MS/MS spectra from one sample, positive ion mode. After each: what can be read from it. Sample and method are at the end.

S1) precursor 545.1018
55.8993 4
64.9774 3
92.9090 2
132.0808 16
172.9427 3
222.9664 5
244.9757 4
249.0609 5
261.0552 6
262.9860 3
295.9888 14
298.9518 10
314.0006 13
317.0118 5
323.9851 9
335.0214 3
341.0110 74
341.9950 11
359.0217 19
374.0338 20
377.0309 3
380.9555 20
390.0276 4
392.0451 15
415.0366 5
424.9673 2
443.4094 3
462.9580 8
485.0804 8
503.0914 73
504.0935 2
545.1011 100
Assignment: Mass differences fit C2H2O to 503.0914, C2H4O2 to 485.0804. Low-mass fragments fit 132.0808 C9H10N+.

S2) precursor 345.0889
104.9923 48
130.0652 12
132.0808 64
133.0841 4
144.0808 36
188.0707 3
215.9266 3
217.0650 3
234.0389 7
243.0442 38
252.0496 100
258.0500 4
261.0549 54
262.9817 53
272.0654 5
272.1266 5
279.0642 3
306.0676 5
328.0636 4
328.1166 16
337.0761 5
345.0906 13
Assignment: Low-mass fragments fit 144.0808 C10H10N+, 132.0808 C9H10N+, 130.0652 C9H8N+.

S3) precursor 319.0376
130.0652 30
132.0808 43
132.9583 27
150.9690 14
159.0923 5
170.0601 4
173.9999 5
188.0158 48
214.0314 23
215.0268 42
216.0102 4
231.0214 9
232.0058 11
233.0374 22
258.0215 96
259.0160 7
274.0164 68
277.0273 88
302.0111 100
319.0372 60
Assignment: Ranked ion formulas (unconfirmed): C13H14ClN2NaO2P+ 0.19. Mass differences fit NH3 to 302.0111, C2H2O to 277.0273, CH3NO to 274.0164, C3H2O3 to 233.0374. Low-mass fragments fit 130.0652 C9H8N+. Often a marker: 130.0652 (indole methylene); isomers are possible.
